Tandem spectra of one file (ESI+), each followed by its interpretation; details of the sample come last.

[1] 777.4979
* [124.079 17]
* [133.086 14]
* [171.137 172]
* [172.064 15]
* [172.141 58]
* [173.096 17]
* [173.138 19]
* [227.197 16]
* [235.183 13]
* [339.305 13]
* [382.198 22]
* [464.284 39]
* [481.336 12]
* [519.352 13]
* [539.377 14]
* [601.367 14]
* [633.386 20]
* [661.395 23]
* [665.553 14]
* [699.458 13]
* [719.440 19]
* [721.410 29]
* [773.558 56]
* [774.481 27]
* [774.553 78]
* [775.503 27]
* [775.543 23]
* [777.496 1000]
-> Best ion formula, uncertain: C38H74NaO14+. A better scan would help confirm this. RT 420 s.

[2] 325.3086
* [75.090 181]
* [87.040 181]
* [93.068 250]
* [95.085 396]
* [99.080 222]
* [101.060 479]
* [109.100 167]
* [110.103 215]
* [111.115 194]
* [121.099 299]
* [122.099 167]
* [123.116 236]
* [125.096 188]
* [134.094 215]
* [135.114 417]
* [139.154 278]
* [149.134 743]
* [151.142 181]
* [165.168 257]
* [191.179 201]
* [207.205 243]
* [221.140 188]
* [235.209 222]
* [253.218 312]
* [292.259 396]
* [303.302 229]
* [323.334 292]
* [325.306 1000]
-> Best ion formula, uncertain: C21H41O2+. A better scan would help confirm this. Some main peaks are unassigned, so the spectrum may be mixed. RT 425 s.

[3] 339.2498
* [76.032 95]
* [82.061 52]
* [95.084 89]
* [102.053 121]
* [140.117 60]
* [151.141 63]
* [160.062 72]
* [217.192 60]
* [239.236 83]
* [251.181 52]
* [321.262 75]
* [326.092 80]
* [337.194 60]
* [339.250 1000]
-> Best ion formula, uncertain: C20H35O4+. A better scan would help confirm this. RT 421 s.

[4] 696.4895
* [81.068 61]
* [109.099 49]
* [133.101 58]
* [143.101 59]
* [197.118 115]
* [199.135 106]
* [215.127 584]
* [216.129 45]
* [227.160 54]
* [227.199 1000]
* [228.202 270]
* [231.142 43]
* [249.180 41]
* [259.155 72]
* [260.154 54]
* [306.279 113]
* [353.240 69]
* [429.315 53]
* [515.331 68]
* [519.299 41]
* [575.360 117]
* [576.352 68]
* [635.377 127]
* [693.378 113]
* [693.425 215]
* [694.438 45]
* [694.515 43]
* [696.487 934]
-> Likely formula C35H66O12 ([M+NH4]+, ion C35H70NO12+). RT 420 s.
Structure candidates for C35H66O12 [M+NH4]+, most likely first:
  CCCCCCCCCCCC(=O)OCCOCCOCCOCCOCCOCCOCCOC(=O)CCCCCCCC(=O)O (in silico) (16%)
  something else (84%)
Peak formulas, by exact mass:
  m/z 81.068 C6H9+
  m/z 133.101 C10H13+
  m/z 215.127 C11H19O4+
  m/z 227.199 C14H27O2+
  m/z 306.279 C20H36NO+
  m/z 429.315 C24H45O6+
  m/z 696.487 C35H70NO12+ precursor

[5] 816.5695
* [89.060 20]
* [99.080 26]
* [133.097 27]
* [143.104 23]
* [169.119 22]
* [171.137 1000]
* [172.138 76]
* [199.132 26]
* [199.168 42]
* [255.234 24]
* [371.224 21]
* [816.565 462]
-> Best ion formula, uncertain: C40H82NO15+. RT 419 s.
Structure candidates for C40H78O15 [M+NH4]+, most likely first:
  CCCCCCCC(=O)OCCOCCOCCOCCOCCOCCOCCOCCOCCOCCOCCOCCOC(=O)CCCCCCC (30%)
  CCCCC(CC)C(=O)OCCOCCOCCOCCOCCOCCOCCOCCOCCOCCOCCOCCOC(=O)C(CC)CCCC (8%)
  something else (62%)
Peak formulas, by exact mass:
  m/z 171.137 C10H19O2+
  m/z 199.168 C12H23O2+
  m/z 816.565 C40H82NO15+ precursor

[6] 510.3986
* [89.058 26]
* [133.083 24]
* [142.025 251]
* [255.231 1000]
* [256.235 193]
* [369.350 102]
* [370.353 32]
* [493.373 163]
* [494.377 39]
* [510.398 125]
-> Tentatively CCCCCCCCCCCCCC(=O)OCCOCCOCCOCCOCCOCCO or a related isomer (C26H52O8, [M+NH4]+). Likely class: Fatty Acyls. RT 417 s.
Structure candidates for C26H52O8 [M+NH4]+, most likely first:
  CCCCCCCCCCCCCC(=O)OCCOCCOCCOCCOCCOCCO (59%)
  something else (41%)
Peak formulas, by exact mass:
  m/z 255.231 C16H31O2+
  m/z 493.373 C26H53O8+ loss of NH3
  m/z 510.398 C26H56NO8+ precursor

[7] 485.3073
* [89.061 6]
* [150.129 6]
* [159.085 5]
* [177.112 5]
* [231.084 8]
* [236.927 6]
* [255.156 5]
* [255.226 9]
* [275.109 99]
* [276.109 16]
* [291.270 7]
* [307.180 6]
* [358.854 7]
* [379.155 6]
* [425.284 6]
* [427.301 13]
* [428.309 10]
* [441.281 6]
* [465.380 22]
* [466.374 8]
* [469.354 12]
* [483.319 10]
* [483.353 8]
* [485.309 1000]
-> Likely formula C24H46O8 ([M+Na]+, ion C24H46NaO8+). A better scan would help confirm this. RT 415 s.
Structure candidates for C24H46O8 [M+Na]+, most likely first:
  CCCCCCCCCCCCCC(=O)OCCOCCOCCOCCOCC(=O)O (in silico) (17%)
  something else (83%)
Peak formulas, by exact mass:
  m/z 177.112 C8H17O4+
  m/z 425.284 C22H42NaO6+ loss of C2H4O2
  m/z 485.309 C24H46NaO8+ precursor

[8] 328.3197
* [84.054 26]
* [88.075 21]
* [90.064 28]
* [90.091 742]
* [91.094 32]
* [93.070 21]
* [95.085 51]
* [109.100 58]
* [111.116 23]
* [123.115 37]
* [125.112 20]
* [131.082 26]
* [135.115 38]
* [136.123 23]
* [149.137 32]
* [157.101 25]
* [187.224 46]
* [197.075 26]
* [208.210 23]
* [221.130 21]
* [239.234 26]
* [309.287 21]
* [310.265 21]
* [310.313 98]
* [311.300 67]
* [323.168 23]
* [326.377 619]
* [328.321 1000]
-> Likely formula C20H41NO2 ([M+H]+, ion C20H42NO2+). RT 427 s.
Peak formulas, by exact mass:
  m/z 90.091 C4H12NO+
  m/z 95.085 C7H11+
  m/z 109.100 C8H13+
  m/z 123.115 C9H15+
  m/z 135.115 C10H15+
  m/z 328.321 C20H42NO2+ precursor

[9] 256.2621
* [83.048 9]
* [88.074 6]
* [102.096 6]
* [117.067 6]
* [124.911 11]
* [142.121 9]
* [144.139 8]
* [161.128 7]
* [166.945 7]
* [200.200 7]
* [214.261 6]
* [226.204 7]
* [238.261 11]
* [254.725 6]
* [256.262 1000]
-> The ion is C16H34NO+. A better scan would help confirm this. RT 421 s.

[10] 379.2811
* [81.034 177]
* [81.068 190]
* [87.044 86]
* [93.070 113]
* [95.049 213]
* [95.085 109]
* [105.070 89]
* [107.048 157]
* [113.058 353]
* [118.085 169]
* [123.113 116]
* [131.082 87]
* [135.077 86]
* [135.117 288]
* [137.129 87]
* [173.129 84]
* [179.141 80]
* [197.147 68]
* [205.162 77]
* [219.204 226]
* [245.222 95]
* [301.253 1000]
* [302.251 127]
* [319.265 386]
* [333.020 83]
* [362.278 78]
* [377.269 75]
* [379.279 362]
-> Likely formula C23H38O4 ([M+H]+, ion C23H39O4+). RT 427 s.
Structure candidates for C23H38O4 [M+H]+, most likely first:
  Persenone A, CCCCCC=CCC=CCCCCCC=CC(=O)CC(O)COC(C)=O (51%)
  something else (49%)
Peak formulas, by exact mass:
  m/z 81.068 C6H9+
  m/z 87.044 C4H7O2+
  m/z 93.070 C7H9+
  m/z 95.049 C6H7O+
  m/z 95.085 C7H11+
  m/z 105.070 C8H9+
  m/z 107.048 C7H7O+
  m/z 113.058 C6H9O2+
  m/z 135.117 C10H15+
  m/z 179.141 C12H19O+
  m/z 301.253 C21H33O+ loss of C2H6O3
  m/z 379.279 C23H39O4+ precursor

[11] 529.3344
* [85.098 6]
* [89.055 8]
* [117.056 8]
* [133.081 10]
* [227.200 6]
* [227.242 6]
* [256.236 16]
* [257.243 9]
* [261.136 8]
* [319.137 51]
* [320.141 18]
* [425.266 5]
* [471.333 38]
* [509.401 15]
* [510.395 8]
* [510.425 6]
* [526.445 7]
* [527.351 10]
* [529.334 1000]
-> The ion is C26H50NaO9+. A better scan would help confirm this. RT 414 s.

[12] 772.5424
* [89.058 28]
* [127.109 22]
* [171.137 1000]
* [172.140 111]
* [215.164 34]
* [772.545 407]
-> [M+NH4]+ of C38H74O14, probably CCCCCCCC(=O)OCCOCCOCCOCCOCCOCCOCCOCCOCCOCCOCCOC(=O)CCCCCCC. Likely class: Glycerolipids. RT 421 s.
Structure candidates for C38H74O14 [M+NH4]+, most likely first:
  CCCCCCCC(=O)OCCOCCOCCOCCOCCOCCOCCOCCOCCOCCOCCOC(=O)CCCCCCC (70%)
  CCCCCCCC(=O)OCCOCCOCCOCCOCCOCCOCCOCCOCCOCCOCCOC(=O)C(CC)CCCC (6%)
  CCCCC(CC)C(=O)OCCOCCOCCOCCOCCOCCOCCOCCOCCOCCOCCOC(=O)C(CC)CCCC (4%)
  something else (20%)
Peak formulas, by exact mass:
  m/z 171.137 C10H19O2+

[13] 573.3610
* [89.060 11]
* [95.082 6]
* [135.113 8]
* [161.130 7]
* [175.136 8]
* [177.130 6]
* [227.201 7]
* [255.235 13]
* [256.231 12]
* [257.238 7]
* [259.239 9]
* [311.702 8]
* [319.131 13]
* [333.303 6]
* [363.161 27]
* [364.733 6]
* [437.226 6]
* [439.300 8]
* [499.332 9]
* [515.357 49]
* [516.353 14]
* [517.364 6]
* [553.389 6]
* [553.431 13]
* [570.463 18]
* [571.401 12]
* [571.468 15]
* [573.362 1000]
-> The ion is C28H54NaO10+. A better scan would help confirm this. RT 413 s.

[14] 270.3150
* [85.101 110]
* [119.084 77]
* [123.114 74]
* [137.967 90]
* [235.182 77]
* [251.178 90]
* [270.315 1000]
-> The ion is C18H40N+. RT 429 s.

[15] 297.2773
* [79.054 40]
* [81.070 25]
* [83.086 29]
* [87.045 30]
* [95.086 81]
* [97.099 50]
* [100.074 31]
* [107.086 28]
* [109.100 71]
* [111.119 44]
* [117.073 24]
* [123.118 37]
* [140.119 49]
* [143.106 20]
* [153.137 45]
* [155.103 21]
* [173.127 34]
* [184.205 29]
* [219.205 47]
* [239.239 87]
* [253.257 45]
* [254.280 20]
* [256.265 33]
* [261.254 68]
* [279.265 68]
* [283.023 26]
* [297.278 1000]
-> The ion is C19H37O2+. RT 425 s.

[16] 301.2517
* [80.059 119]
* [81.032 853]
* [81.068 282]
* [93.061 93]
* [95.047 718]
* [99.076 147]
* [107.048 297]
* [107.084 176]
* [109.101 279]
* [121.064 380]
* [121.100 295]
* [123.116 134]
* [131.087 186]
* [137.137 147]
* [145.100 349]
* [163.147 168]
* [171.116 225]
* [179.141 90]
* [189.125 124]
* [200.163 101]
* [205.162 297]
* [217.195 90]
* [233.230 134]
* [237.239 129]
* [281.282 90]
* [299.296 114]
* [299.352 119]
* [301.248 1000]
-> Best ion formula, uncertain: C21H33O+. RT 424 s.
Peak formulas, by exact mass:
  m/z 81.032 C5H5O+
  m/z 81.068 C6H9+
  m/z 107.048 C7H7O+
  m/z 107.084 C8H11+
  m/z 109.101 C8H13+
  m/z 121.064 C8H9O+
  m/z 121.100 C9H13+
  m/z 123.116 C9H15+
  m/z 145.100 C11H13+
  m/z 163.147 C12H19+
  m/z 171.116 C13H15+
  m/z 179.141 C12H19O+
  m/z 189.125 C13H17O+
  m/z 217.195 C16H25+ loss of C5H8O
  m/z 301.248 C21H33O+ precursor

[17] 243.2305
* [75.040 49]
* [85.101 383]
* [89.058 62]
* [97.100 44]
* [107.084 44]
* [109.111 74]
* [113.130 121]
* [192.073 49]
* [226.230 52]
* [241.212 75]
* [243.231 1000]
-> Likely formula C15H30O2 ([M+H]+, ion C15H31O2+). RT 431 s.
Structure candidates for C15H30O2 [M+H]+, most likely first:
  4,6,8-trimethylundecan-2-yl formate, CCCC(C)CC(C)CC(C)CC(C)OC=O (16%)
  something else (84%)
Peak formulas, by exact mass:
  m/z 85.101 C6H13+
  m/z 97.100 C7H13+
  m/z 107.084 C8H11+
  m/z 243.231 C15H31O2+ precursor

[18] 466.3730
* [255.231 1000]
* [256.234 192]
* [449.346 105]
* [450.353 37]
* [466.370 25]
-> Tentatively CCCCCCCCCCCCCC(=O)OCCOCCOCCOCCOCCO or a related isomer (C24H48O7, [M+NH4]+). RT 418 s.
Structure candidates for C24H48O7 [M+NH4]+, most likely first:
  CCCCCCCCCCCCCC(=O)OCCOCCOCCOCCOCCO (67%)
  something else (33%)
Peak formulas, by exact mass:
  m/z 255.231 C16H31O2+
  m/z 449.346 C24H49O7+ loss of NH3
  m/z 466.370 C24H52NO7+ precursor

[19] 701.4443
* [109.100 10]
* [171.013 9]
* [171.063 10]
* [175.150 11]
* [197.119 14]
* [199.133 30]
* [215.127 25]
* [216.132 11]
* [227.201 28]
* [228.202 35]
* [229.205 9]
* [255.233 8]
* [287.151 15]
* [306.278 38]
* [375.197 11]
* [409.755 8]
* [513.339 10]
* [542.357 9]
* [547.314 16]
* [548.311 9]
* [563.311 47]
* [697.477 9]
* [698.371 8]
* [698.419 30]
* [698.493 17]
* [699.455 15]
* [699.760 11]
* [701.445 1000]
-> Best ion formula, uncertain: C35H66NaO12+. This ion alone may not settle the call. RT 419 s.

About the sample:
Sample origin: Homo sapiens
Mass spectrometer: maXis
Study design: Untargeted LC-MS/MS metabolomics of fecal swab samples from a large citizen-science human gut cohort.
Sample metadata: extract: 90% ethanol, resuspended in 50% methanol; material: feces
Study: AmericanGut3K dataset
